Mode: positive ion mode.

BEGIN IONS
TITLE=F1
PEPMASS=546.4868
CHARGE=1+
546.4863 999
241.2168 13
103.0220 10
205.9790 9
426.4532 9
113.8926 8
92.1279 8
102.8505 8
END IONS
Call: Ion formula C33H65NNaO3+; adduct and structure open. This ion alone may not settle the call. Observed at 439 s. CE 35.

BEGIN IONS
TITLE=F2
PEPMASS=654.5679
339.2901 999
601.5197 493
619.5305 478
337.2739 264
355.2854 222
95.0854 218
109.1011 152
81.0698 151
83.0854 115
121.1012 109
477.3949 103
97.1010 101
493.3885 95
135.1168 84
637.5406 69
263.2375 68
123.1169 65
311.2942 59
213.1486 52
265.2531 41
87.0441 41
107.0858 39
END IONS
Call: Best ion formula, uncertain: C39H76NO6+. Observed at 435 s. CE 35.
Assigned peaks: 637.5406 C39H73O6+ (NH3 lost); 619.5305 C39H71O5+ (H2O + NH3 lost); 601.5197 C39H69O4+ (2 H2O + NH3 lost); 355.2854 C21H39O4+; 339.2901 C21H39O3+; 337.2739 C21H37O3+; 311.2942 C20H39O2+; 265.2531 C18H33O+; 263.2375 C18H31O+; 213.1486 C12H21O3+; 135.1168 C10H15+; 123.1169 C9H15+; 121.1012 C9H13+; 109.1011 C8H13+; 97.1010 C7H13+; 95.0854 C7H11+; 87.0441 C4H7O2+; 83.0854 C6H11+; 81.0698 C6H9+

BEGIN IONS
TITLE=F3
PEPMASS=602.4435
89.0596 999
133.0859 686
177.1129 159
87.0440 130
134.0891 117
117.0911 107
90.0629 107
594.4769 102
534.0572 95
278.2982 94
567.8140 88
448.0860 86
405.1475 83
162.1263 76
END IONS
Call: Fragments with one fitting formula: 117.0911 C6H13O2+, 89.0596 C4H9O2+, 87.0440 C4H7O2+. No confident formula. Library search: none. The spectrum may be mixed. Observed at 442 s. CE 35.

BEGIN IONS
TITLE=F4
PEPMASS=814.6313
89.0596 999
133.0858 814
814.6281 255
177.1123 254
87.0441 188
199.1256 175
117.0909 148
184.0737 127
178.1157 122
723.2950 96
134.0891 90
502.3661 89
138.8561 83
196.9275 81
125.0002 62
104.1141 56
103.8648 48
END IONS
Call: Fragments with one fitting formula: 117.0909 C6H13O2+, 89.0596 C4H9O2+, 87.0441 C4H7O2+. No confident formula. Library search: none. Observed at 432 s. CE 35.

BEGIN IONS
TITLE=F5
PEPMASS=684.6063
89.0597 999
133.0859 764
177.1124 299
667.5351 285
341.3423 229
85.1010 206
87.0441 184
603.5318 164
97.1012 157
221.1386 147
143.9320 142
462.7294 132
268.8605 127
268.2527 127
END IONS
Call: Fragments with one fitting formula: 97.1012 C7H13+, 89.0597 C4H9O2+, 87.0441 C4H7O2+, 85.1010 C6H13+. No confident formula. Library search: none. The spectrum may be mixed. Observed at 436 s. CE 35.

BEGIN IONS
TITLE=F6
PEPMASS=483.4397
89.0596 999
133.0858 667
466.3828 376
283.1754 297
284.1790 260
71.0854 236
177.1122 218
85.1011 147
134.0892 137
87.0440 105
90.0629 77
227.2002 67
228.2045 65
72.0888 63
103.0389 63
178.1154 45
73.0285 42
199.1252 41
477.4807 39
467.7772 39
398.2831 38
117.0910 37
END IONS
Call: Fragments with one fitting formula: 103.0389 C4H7O3+, 89.0596 C4H9O2+, 87.0440 C4H7O2+, 85.1011 C6H13+, 71.0854 C5H11+. No confident formula. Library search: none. Observed at 432 s. CE 35.

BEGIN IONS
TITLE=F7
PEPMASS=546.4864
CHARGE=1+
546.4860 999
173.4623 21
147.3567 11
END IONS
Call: Ion formula C33H65NNaO3+; adduct and structure open. This ion alone may not settle the call. Observed at 434 s. CE 35.

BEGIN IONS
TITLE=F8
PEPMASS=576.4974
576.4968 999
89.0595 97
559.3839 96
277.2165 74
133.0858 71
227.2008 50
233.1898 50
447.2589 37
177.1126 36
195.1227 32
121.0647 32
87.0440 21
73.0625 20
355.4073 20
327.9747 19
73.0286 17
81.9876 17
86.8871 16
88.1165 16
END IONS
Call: Probably Cer 34:1;O3, C34H67NO4, as [M+Na]+. This ion alone may not settle the call. Estimated probability 0.88. Observed at 439 s. CE 35.
Assigned peaks: 576.4968 precursor; 277.2165 C18H29O2+; 233.1898 C16H25O+; 227.2008 C14H27O2+; 121.0647 C8H9O+; 87.0440 C4H7O2+; 73.0286 C3H5O2+

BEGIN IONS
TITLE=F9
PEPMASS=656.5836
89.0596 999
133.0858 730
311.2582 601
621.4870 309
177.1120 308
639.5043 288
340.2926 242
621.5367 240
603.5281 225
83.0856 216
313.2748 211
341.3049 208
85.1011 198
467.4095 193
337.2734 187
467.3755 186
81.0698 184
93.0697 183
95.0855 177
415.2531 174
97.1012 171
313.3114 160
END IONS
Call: Best ion formula, uncertain: C39H78NO6+. Estimated probability 0.54. Observed at 433 s. CE 35.
Assigned peaks: 467.4095 C29H55O4+ (C10H23NO2 lost); 341.3049 C21H41O3+; 337.2734 C21H37O3+; 313.2748 C19H37O3+; 311.2582 C19H35O3+; 97.1012 C7H13+; 95.0855 C7H11+; 93.0697 C7H9+; 85.1011 C6H13+; 83.0856 C6H11+; 81.0698 C6H9+

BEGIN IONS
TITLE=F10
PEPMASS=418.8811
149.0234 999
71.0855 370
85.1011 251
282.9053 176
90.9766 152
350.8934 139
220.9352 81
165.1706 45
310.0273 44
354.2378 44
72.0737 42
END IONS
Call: Fragments with one fitting formula: 85.1011 C6H13+, 71.0855 C5H11+. No confident formula. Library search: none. The spectrum may be mixed. Observed at 436 s. CE 35.

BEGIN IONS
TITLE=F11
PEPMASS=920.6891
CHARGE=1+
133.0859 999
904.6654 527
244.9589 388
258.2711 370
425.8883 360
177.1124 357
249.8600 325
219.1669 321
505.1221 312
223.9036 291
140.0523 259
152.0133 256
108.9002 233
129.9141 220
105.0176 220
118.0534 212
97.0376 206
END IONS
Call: Fragments with one fitting formula: 105.0176 C3H5O4+. No confident formula. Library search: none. Observed at 438 s. CE 35.

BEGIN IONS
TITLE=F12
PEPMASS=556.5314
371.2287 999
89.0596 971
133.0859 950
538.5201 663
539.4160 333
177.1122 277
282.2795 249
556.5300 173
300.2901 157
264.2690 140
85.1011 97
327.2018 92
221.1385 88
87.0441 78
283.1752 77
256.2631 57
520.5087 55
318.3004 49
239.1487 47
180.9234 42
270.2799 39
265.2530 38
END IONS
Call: Best ion formula, uncertain: C34H70NO4+. Estimated probability 0.66. The spectrum may be mixed. Observed at 431 s. CE 35.
Assigned peaks: 556.5300 precursor; 538.5201 C34H68NO3+ (H2O lost); 520.5087 C34H66NO2+ (2 H2O lost); 318.3004 C18H40NO3+; 300.2901 C18H38NO2+; 282.2795 C18H36NO+; 264.2690 C18H34N+; 256.2631 C16H34NO+; 87.0441 C4H7O2+; 85.1011 C6H13+

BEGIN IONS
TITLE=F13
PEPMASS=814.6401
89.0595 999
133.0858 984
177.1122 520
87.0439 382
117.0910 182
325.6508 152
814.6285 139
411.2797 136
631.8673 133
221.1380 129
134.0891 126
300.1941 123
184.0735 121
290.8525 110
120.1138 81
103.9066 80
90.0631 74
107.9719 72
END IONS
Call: Fragments with one fitting formula: 117.0910 C6H13O2+, 89.0595 C4H9O2+, 87.0439 C4H7O2+. No confident formula. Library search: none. Observed at 433 s. CE 35.

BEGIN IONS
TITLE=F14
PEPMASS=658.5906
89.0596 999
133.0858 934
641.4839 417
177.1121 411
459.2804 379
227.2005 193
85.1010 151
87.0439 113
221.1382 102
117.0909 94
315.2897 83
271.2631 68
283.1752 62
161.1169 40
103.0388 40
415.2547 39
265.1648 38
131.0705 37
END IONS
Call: Best ion formula, uncertain: C39H78NO6+. What was isolated is the M+2 isotope of that ion. Estimated probability 0.53. The spectrum may be mixed. Observed at 433 s. CE 35.

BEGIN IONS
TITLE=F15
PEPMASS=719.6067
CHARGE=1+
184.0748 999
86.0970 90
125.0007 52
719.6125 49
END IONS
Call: Likely formula C40H83N2O6P ([M+H]+, ion C40H84N2O6P+). Estimated probability 0.89. Observed at 438 s. CE 35.
Assigned peaks: 719.6125 precursor; 184.0748 C12H10NO+; 125.0007 C2H6O4P+; 86.0970 C5H12N+

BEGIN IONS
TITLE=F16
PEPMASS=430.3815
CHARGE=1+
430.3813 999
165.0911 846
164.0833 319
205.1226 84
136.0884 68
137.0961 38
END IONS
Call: Fragments with one fitting formula: 165.0911 C10H13O2+. Formula candidates: C25H53NO2P+ 0.27. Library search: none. Observed at 443 s. CE 35.

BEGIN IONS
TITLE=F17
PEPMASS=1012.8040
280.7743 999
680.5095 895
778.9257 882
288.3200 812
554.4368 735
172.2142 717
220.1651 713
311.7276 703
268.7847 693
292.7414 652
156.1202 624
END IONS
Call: Best ion formula, uncertain: C58H110NO12+. A better scan would help confirm this. Much of the strong signal is not assigned to this ion. Observed at 432 s. CE 35.

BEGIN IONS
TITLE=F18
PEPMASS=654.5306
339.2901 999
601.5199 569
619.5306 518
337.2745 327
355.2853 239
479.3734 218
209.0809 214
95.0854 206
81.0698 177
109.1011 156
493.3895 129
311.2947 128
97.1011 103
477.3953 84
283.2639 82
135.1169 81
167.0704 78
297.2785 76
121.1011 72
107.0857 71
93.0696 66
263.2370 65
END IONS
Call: Fragments with one fitting formula: 167.0704 C9H11O3+, 135.1169 C10H15+, 121.1011 C9H13+, 109.1011 C8H13+, 107.0857 C8H11+, 97.1011 C7H13+, 95.0854 C7H11+, 93.0696 C7H9+, 81.0698 C6H9+. No confident formula. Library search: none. The spectrum may be mixed. Observed at 439 s. CE 35.

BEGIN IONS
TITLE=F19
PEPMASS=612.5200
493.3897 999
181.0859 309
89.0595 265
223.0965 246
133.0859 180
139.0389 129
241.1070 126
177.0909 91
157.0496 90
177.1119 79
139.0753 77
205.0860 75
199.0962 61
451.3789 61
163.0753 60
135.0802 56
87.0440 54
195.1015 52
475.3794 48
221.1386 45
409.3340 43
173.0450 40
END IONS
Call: Fragments with one fitting formula: 157.0496 C7H9O4+, 139.0389 C7H7O3+, 135.0802 C9H11O+, 89.0595 C4H9O2+, 87.0440 C4H7O2+. No confident formula. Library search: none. Observed at 442 s. CE 35.

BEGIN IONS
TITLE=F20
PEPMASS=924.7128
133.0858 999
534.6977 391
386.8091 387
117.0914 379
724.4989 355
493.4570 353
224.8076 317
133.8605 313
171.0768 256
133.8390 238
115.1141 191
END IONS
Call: Fragments with one fitting formula: 171.0768 C7H11N2O3+, 117.0914 C6H13O2+. No confident formula. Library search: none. Observed at 431 s. CE 35.

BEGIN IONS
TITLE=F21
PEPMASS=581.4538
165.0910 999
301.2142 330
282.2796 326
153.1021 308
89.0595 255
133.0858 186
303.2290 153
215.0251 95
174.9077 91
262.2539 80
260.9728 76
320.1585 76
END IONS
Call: Fragments with one fitting formula: 153.1021 C8H13N2O+, 89.0595 C4H9O2+. No confident formula. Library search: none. Observed at 432 s. CE 35.

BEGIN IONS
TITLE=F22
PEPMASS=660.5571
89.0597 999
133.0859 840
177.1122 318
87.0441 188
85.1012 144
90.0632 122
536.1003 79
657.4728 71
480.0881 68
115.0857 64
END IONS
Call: Best ion formula, uncertain: C41H74NO5+. This ion alone may not settle the call. Estimated probability 0.63. The spectrum may be mixed. Observed at 438 s. CE 35.
Assigned peaks: 87.0441 C4H7O2+; 85.1012 C6H13+

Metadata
Sample origin: Homo sapiens
Instrument: Obitrap ID-X Tribrid
Clinical group: deceased body donor
Decomposition stage: Fresh
Material: tibial bone
Method: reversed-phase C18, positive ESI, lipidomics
Time: 2-10 days (fresh, pre-placement)
Study: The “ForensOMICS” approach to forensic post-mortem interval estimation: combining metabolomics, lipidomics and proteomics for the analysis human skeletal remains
